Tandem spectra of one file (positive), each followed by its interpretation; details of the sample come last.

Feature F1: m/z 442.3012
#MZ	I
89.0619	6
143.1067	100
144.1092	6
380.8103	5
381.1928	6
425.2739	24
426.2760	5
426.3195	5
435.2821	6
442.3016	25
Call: Tentatively CCCCCC(=O)OCCOCCOCCOCCOCCOCCOCCO (C20H40O9, [M+NH4]+). This scan alone may not settle the call. Elutes at 4.3 min.
Candidates for C20H40O9 [M+NH4]+, with the chance of each: CCCCCC(=O)OCCOCCOCCOCCOCCOCCOCCO (68%) | other (32%)

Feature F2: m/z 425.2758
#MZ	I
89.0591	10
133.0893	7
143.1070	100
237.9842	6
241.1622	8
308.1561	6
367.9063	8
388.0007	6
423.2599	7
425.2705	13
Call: Ion formula probably C20H41O9+. This scan alone may not settle the call. Elutes at 4.3 min.

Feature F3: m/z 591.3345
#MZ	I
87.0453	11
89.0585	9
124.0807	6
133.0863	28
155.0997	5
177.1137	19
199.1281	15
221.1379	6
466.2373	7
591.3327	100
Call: Ion formula probably C27H52NaO12+. This ion alone may not settle the call. Elutes at 4.2 min.

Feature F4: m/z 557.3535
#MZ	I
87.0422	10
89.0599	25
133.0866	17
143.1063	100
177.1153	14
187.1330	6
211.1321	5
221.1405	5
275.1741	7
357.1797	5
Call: Composition C26H53O12+; not identified further. This scan alone may not settle the call. Elutes at 4.4 min.

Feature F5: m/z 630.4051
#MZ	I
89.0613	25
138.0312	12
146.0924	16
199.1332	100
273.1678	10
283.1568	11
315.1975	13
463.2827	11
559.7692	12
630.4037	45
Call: Ion C29H60NO13+, likely [M+NH4]+ of C29H56O13; structure open. This scan alone may not settle the call. Elutes at 4.2 min.

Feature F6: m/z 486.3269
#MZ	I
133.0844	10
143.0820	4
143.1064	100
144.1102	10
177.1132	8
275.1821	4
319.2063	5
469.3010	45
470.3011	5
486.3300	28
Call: Ion formula probably C22H48NO10+. This ion alone may not settle the call. Elutes at 4.3 min.

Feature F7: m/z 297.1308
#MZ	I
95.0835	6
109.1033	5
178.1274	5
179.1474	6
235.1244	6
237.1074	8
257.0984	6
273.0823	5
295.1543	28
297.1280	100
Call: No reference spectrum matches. No formula scored well. Elutes at 4.4 min.

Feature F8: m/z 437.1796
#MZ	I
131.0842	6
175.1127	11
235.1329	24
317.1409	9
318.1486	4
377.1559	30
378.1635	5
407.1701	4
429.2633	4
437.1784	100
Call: Composition C20H30NaO9+; not identified further. This scan alone may not settle the call. Elutes at 4.3 min.

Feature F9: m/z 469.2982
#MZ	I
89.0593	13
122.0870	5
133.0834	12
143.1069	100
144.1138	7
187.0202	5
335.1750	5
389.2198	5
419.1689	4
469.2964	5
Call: Ion formula probably C22H45O10+. This scan alone may not settle the call. Elutes at 4.3 min.

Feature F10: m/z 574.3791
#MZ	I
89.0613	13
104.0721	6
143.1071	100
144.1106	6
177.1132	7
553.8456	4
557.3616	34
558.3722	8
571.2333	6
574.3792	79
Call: Composition C26H56NO12+; not identified further. This scan alone may not settle the call. Elutes at 4.4 min.

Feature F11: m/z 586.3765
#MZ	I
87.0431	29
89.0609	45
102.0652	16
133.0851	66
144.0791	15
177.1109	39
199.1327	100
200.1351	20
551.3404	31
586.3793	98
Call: Ion formula probably C27H56NO12+. This scan alone may not settle the call. Elutes at 4.2 min.

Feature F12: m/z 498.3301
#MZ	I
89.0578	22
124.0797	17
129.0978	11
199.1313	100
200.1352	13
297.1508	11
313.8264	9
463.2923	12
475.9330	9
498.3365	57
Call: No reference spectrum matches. No formula scored well. Neutral losses: H2O + NH3 to 463.2923. Elutes at 4.1 min.

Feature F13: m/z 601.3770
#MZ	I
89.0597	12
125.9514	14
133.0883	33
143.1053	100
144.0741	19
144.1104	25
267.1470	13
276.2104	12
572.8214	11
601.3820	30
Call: Ion formula probably C28H57O13+. This scan alone may not settle the call. Elutes at 4.4 min.

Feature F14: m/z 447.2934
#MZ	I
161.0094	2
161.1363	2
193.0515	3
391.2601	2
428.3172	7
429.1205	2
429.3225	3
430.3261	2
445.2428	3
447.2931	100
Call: Ion formula probably C21H44NaO8+. This ion alone may not settle the call. Elutes at 4.1 min.

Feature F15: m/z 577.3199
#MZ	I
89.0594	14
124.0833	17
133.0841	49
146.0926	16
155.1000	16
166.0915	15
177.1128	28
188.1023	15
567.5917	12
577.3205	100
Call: Ion formula probably C28H49O12+. This scan alone may not settle the call. Elutes at 4.2 min.

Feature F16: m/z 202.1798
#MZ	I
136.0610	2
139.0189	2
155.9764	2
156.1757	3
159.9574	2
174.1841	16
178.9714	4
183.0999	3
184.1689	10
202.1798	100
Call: Main product ions: 184.1689 C11H22NO+, 174.1841 C10H24NO+. Ion C11H24NO2+, likely [M+H]+ of C11H23NO2; structure open. Elutes at 4.4 min.

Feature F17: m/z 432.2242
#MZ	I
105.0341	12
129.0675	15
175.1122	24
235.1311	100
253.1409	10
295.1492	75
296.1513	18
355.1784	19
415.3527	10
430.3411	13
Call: Ion formula probably C20H34NO9+. This scan alone may not settle the call. Elutes at 4.3 min.

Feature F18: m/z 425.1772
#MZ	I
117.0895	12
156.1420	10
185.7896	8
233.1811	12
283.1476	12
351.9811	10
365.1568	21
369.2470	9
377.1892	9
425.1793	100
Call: Ion formula probably C19H30NaO9+. This scan alone may not settle the call. Elutes at 4.2 min.

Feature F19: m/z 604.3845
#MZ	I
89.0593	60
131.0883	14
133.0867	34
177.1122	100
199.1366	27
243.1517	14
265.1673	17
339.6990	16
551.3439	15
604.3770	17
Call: Ion formula probably C34H54NO8+. The call may need more than this one scan. Elutes at 4.2 min.

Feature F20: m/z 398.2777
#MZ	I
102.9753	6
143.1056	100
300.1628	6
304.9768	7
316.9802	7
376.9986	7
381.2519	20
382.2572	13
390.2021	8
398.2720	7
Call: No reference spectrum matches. Candidate ion formulas, none certain: C24H36N3O2+ (score 0.43, explains 36%). Neutral losses: NH3 to 381.2519. Elutes at 4.2 min.

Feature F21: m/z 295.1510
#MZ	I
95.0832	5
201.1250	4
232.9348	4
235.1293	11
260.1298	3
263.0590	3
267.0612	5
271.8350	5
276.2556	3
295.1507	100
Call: Ion formula probably C14H24NaO5+. This scan alone may not settle the call. Elutes at 4.4 min.

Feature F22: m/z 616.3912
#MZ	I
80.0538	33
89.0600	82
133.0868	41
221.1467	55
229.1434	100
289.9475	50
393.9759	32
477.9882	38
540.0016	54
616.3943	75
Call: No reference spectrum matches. No formula scored well. Fragments with one fitting formula: 89.0600 C4H9O2+. Elutes at 4.2 min.

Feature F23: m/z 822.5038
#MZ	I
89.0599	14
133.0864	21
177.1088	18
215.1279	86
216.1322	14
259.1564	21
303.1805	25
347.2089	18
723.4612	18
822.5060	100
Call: Ion formula probably C37H76NO18+. This scan alone may not settle the call. Elutes at 4.1 min.

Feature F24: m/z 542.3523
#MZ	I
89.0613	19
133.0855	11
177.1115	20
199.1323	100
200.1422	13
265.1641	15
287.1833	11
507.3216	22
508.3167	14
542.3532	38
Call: Ion formula probably C25H52NO11+. This scan alone may not settle the call. Elutes at 4.2 min.

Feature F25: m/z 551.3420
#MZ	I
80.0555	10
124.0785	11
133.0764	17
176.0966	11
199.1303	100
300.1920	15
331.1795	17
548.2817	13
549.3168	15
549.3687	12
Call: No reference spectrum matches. No formula scored well. Elutes at 4.2 min.

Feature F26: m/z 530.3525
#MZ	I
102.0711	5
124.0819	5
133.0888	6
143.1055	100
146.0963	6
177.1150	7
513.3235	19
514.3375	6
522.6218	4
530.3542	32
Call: Tentatively CCCCCC(=O)OCCOCCOCCOCCOCCOCCOCCOCCOCCO (C24H48O11, [M+NH4]+). Likely class: Fatty Acyls. This scan alone may not settle the call. Elutes at 4.4 min.
Candidates for C24H48O11 [M+NH4]+, with the chance of each: CCCCCC(=O)OCCOCCOCCOCCOCCOCCOCCOCCOCCO (67%) | other (33%)

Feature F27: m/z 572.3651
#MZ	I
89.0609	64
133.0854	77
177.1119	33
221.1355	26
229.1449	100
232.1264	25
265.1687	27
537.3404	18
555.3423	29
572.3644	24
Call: Ion formula probably C26H54NO12+. This scan alone may not settle the call. Elutes at 4.2 min.

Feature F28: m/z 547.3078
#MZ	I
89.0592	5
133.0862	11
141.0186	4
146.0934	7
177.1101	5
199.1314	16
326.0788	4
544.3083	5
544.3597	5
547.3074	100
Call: Ion formula probably C27H47O11+. This scan alone may not settle the call. Elutes at 4.2 min.

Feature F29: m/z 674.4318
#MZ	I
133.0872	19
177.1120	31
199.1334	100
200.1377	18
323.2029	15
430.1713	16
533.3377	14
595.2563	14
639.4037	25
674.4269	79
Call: Ion formula probably C31H64NO14+. This scan alone may not settle the call. Elutes at 4.3 min.

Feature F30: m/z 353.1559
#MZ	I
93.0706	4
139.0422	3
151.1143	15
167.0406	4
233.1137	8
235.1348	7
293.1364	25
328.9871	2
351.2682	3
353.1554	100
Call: Assigned ions: 233.1137 C12H18NaO3+, 93.0706 C7H9+. Ion formula probably C16H26NaO7+. Elutes at 4.3 min.

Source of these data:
Species: Homo sapiens
Acquired on: maXis impact HD
Material: stool (fecal swab)
Extract: 90% ethanol-water
Method: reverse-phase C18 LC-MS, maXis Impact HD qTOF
Project: American Gut Phase 1 - Metabolomics
